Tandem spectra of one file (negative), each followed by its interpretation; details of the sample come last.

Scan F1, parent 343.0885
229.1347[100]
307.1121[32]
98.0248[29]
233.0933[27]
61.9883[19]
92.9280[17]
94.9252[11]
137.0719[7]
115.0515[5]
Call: Ion formula probably C15H20ClN2O3S-. This ion alone may not settle the call. RT 3.2 min. Energy setting: 77.
Peak assignments: 98.0248 = C4H4NO2-; 115.0515 = C4H7N2O2-; 137.0719 = C7H9N2O-; 229.1347 = C14H17N2O-; 233.0933 = C12H13N2O3-; 307.1121 = C15H19N2O3S- (loss of HCl)

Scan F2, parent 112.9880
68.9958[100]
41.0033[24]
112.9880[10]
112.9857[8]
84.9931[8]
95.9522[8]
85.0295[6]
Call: Ion C4HO4-, likely [M-H]- of C4H2O4; structure open. RT 3.2 min. Energy setting: 77.

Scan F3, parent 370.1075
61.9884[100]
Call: Ion formula probably C15H20N3O6S-. This scan alone may not settle the call. RT 3.3 min. Energy setting: 77.

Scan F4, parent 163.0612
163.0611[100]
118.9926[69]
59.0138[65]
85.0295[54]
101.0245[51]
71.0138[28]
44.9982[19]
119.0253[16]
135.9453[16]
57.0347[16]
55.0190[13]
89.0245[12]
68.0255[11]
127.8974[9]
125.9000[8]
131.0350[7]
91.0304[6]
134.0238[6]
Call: Ion formula C6H11O5-; adduct and structure open. RT 3.3 min. Energy setting: 77.
Peak assignments: 44.9982 = CHO2-; 55.0190 = C3H3O-; 57.0347 = C3H5O-; 59.0138 = C2H3O2-; 71.0138 = C3H3O2- (loss of C3H8O3); 85.0295 = C4H5O2- (loss of C2H6O3); 89.0245 = C3H5O3- (loss of C3H6O2); 101.0245 = C4H5O3- (loss of C2H6O2); 131.0350 = C5H7O4- (loss of CH4O); 163.0611 = C6H11O5- (precursor)

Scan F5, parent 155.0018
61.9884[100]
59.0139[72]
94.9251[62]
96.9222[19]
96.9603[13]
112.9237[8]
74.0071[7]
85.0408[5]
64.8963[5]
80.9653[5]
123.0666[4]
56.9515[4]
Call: By mass alone: 59.0139 C2H3O2-. RT 3.3 min. Energy setting: 77.

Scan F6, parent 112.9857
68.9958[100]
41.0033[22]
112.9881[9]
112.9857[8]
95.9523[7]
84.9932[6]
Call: [M-H]- of C2HF3O2, probably Trifluoroacetic acid, O=C(O)C(F)(F)F. RT 3.3 min. Energy setting: 77.
Candidates for C2HF3O2 [M-H]-, with the chance of each: Trifluoroacetic acid, O=C(O)C(F)(F)F: 0.81; none of these: 0.19
Peak assignments: 68.9958 = CF3- (loss of CO2); 112.9857 = C2F3O2- (precursor)

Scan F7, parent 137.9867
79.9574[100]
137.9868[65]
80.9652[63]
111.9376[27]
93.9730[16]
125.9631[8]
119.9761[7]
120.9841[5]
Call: [M-H]- of C2H5NO4S; best candidate, uncertain: 2-nitrosoethanesulfonic acid, O=NCCS(=O)(=O)O. RT 3.3 min. Energy setting: 77.
Candidates for C2H5NO4S [M-H]-, with the chance of each: 2-nitrosoethanesulfonic acid, O=NCCS(=O)(=O)O: 0.52; none of these: 0.48
Peak assignments: 80.9652 = HO3S- (loss of C2H3NO); 119.9761 = C2H2NO3S- (loss of H2O); 137.9868 = C2H4NO4S- (precursor)

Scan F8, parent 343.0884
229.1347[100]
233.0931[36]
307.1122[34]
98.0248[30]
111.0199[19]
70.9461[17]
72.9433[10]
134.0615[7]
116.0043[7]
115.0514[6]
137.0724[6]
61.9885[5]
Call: [M+Cl]- of C15H20N2O3S, probably benzylpenilloic acid, CC1(C)SC(CNC(=O)Cc2ccccc2)NC1C(=O)O. This ion alone may not settle the call. RT 3.3 min. Energy setting: 77.
Peak assignments: 98.0248 = C4H4NO2-; 111.0199 = C4H3N2O2-; 115.0514 = C4H7N2O2-; 134.0615 = C8H8NO- (*NC(=O)Cc1ccccc1); 137.0724 = C7H9N2O-; 229.1347 = C14H17N2O-; 233.0931 = C12H13N2O3-; 307.1122 = C15H19N2O3S- (loss of HCl)

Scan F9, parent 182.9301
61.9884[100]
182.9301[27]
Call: Reads as inorganic or metal-containing ion. RT 3.3 min. Energy setting: 77.

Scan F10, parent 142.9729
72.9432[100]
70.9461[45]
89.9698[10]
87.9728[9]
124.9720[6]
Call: Reads as inorganic or metal-containing ion. RT 3.3 min. Energy setting: 77.

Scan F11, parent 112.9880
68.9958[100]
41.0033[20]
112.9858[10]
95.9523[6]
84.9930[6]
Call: Ion C4HO4-, likely [M-H]- of C4H2O4; structure open. RT 3.3 min. Energy setting: 77.

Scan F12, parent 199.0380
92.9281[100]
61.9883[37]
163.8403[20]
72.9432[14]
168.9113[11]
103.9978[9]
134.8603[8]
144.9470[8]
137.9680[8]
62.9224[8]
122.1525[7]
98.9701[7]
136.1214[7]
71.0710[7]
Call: Reads as inorganic or metal-containing ion. RT 3.3 min. Energy setting: 77.

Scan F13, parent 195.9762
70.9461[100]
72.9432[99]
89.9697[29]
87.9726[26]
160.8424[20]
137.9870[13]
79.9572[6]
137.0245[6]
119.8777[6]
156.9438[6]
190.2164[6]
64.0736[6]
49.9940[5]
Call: Reads as inorganic or metal-containing ion. RT 3.3 min. Energy setting: 77.

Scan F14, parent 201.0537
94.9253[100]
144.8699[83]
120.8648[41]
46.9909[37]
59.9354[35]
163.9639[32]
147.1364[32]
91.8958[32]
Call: Ion formula probably C6H14ClO5-. This ion alone may not settle the call. Much of the strong signal is not assigned to this ion. RT 3.3 min. Energy setting: 77.

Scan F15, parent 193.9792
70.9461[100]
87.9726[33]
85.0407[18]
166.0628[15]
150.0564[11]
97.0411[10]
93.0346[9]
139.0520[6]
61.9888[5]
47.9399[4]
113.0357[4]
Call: No confident match or formula. RT 3.3 min. Energy setting: 77.

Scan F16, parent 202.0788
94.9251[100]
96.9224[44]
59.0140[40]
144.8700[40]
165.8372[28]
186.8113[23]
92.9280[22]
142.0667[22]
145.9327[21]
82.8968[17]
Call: Unknown. RT 3.3 min. Energy setting: 77.

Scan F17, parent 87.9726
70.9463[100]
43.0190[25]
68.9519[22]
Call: Reads as inorganic or metal-containing ion. This scan alone may not settle the call. RT 3.4 min. Energy setting: 77.

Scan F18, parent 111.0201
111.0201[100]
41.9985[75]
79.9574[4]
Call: Ion C4H3N2O2-, likely [M-H]- of C4H4N2O2; structure open. RT 3.4 min. Energy setting: 77.
Candidates for C4H4N2O2 [M-H]-, with the chance of each: Uracil, O=c1cc[nH]c(=O)[nH]1: 0.16; none of these: 0.84
Peak assignments: 41.9985 = CNO- (loss of C3H3NO); 111.0201 = C4H3N2O2- (precursor)

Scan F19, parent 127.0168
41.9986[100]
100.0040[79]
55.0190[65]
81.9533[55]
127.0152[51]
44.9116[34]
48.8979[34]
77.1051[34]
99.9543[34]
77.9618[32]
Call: Ion C4H3N2O3-, likely [M-H]- of C4H4N2O3; structure open. RT 3.4 min. Energy setting: 77.
Peak assignments: 41.9986 = CNO- (loss of C3H3NO2); 55.0190 = C3H3O- (loss of CN2O2); 100.0040 = C3H2NO3- (loss of HCN); 127.0152 = C4H3N2O3- (precursor)

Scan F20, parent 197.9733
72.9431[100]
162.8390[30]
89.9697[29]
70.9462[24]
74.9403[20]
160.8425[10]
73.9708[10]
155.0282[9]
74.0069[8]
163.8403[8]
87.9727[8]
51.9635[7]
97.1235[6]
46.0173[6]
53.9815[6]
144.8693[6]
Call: Reads as inorganic or metal-containing ion. RT 3.4 min. Energy setting: 77.

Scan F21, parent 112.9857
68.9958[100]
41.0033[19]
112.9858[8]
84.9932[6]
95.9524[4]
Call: [M-H]- of C2HF3O2, probably Trifluoroacetic acid, O=C(O)C(F)(F)F. RT 3.4 min. Energy setting: 77.
Candidates for C2HF3O2 [M-H]-, with the chance of each: Trifluoroacetic acid, O=C(O)C(F)(F)F: 0.81; none of these: 0.19
Peak assignments: 68.9958 = CF3- (loss of CO2); 112.9858 = C2F3O2- (precursor)

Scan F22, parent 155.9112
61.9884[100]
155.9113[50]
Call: Reads as inorganic or metal-containing ion. This scan alone may not settle the call. RT 3.4 min. Energy setting: 77.

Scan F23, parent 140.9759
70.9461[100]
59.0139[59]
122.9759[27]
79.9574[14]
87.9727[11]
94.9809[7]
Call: Reads as inorganic or metal-containing ion. RT 3.4 min. Energy setting: 77.

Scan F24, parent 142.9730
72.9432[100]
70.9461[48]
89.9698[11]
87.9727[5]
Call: Reads as inorganic or metal-containing ion. RT 3.4 min. Energy setting: 77.

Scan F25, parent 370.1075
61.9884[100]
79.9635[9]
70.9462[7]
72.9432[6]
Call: Ion formula probably C15H20N3O6S-. This scan alone may not settle the call. RT 3.4 min. Energy setting: 77.

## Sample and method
Organism or sample type: Mus musculus
Instrument: Thermo orbitrap exploris 240
Time: 2 h
Genotype: control (empty vector)
Treatment: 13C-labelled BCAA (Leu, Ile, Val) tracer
Material: differentiated brown adipocytes
Sample: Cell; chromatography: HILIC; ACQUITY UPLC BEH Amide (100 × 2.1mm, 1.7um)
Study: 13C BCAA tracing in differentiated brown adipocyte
